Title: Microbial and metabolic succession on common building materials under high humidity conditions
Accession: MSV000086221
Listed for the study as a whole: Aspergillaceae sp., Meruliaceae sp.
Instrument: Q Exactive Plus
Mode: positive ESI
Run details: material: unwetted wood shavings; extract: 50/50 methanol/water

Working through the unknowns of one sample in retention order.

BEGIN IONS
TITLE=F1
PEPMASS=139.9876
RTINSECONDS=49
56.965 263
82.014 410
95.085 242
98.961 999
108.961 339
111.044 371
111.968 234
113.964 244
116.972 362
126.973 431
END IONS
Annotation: Likely inorganic or metal-containing ion. A better scan would help confirm this.

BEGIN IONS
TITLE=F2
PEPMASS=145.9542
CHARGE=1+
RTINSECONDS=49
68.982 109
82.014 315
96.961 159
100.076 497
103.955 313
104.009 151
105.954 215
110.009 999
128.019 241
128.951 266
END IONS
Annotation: Likely inorganic or metal-containing ion. A better scan would help confirm this.

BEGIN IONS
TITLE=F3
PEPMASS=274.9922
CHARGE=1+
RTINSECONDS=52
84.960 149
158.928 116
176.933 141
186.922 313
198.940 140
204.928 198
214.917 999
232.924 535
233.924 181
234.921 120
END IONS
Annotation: Likely inorganic or metal-containing ion.

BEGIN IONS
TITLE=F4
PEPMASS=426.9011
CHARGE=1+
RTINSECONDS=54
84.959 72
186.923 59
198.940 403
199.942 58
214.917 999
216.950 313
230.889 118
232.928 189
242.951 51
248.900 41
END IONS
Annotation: Likely inorganic or metal-containing ion.

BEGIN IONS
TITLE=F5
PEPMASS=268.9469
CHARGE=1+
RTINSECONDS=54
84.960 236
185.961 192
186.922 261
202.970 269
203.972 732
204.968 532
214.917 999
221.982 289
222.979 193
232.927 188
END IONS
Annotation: Likely inorganic or metal-containing ion.

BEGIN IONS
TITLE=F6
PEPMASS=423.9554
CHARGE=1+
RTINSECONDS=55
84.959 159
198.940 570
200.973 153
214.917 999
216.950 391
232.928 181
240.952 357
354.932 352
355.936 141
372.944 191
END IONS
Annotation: Likely inorganic or metal-containing ion.

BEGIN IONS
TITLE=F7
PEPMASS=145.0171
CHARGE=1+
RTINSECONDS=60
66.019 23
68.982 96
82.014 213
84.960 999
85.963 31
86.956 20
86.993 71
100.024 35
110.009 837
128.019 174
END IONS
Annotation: Probably not a sample metabolite as such: magnesium adduct ion, MgC4H9O2S+.

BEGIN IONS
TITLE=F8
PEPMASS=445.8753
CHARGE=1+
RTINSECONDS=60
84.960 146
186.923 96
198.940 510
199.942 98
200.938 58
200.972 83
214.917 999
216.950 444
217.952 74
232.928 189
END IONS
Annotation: Likely inorganic or metal-containing ion.

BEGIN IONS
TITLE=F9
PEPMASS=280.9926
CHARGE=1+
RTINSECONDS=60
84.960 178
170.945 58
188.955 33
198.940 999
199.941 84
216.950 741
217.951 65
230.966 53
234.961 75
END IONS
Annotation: Likely inorganic or metal-containing ion.

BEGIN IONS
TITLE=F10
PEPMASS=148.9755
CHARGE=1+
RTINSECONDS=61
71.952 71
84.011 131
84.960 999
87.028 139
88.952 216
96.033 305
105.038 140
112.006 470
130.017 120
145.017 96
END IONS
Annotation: Losses from the precursor: CH2O2 + H2O to 84.960.

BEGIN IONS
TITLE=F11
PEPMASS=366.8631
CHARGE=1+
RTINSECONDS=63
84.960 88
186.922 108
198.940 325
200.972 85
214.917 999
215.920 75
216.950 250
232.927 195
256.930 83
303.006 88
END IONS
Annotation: Likely inorganic or metal-containing ion.

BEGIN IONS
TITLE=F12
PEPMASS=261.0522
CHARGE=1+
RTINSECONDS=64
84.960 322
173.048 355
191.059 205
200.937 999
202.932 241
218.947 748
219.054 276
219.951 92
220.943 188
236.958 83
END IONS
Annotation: Likely inorganic or metal-containing ion.

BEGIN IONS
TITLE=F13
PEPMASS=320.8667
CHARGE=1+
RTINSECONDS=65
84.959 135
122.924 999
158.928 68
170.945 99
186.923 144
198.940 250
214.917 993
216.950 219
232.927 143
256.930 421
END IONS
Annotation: Likely inorganic or metal-containing ion.

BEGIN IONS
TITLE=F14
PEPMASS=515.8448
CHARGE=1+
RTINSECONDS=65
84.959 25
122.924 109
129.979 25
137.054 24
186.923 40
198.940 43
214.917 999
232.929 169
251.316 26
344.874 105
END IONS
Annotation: Likely inorganic or metal-containing ion.

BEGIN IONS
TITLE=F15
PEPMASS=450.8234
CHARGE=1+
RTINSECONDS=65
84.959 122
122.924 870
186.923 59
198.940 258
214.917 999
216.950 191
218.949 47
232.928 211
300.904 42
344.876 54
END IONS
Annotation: Likely inorganic or metal-containing ion.

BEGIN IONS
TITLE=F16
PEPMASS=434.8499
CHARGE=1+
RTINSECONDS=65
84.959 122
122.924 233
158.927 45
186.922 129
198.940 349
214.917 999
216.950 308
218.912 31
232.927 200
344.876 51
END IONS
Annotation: Likely inorganic or metal-containing ion.

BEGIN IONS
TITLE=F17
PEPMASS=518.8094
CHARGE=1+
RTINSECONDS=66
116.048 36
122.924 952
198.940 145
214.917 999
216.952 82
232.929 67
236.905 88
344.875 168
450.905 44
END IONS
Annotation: Likely inorganic or metal-containing ion.

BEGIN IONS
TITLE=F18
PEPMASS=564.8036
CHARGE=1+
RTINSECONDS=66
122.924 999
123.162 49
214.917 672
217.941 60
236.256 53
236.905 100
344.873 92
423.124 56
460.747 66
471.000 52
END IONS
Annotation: Likely inorganic or metal-containing ion.

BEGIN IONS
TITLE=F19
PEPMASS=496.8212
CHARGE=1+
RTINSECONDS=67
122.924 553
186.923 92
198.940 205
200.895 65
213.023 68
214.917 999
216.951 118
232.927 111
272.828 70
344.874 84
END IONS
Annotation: Likely inorganic or metal-containing ion.

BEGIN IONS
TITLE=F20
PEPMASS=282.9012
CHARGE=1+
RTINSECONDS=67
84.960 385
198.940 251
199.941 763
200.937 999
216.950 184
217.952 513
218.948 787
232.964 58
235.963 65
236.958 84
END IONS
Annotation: Likely inorganic or metal-containing ion.

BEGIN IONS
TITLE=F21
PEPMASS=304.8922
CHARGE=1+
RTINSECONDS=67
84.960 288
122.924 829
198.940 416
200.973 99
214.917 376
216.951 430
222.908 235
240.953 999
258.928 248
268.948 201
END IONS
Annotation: Likely inorganic or metal-containing ion.

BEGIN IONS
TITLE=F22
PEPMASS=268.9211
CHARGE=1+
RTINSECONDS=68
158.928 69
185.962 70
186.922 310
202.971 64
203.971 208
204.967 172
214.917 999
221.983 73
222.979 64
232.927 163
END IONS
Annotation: Likely inorganic or metal-containing ion.

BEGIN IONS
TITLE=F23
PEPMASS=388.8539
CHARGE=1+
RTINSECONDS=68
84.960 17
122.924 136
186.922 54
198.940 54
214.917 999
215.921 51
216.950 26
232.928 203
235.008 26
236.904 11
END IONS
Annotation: Likely inorganic or metal-containing ion.

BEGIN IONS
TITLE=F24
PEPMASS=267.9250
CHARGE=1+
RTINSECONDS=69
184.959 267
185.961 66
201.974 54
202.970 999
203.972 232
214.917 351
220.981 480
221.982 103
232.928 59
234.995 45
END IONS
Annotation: Likely inorganic or metal-containing ion.

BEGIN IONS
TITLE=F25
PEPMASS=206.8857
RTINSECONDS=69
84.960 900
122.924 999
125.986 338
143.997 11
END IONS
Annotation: Likely inorganic or metal-containing ion.

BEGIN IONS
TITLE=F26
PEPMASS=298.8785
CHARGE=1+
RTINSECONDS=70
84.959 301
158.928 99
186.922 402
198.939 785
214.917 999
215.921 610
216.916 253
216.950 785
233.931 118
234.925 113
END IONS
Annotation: Likely inorganic or metal-containing ion.

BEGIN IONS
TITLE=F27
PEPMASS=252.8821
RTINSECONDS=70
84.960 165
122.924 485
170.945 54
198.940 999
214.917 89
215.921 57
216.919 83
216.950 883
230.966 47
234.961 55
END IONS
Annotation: Likely inorganic or metal-containing ion.

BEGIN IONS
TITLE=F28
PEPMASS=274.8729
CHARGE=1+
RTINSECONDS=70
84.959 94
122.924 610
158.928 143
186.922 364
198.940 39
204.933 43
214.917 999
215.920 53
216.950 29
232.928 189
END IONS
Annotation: Likely inorganic or metal-containing ion.

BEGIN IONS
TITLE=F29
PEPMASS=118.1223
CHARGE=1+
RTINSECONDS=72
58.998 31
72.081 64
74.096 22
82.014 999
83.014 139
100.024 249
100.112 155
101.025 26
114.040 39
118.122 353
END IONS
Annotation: Composition C6H16NO+; not identified further. Some main peaks are unassigned, so the spectrum may be mixed.

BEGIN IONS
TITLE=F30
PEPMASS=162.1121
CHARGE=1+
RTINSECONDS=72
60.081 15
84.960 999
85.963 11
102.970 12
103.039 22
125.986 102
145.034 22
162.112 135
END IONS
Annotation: Composition C7H16NO3+; not identified further. Some main peaks are unassigned, so the spectrum may be mixed.
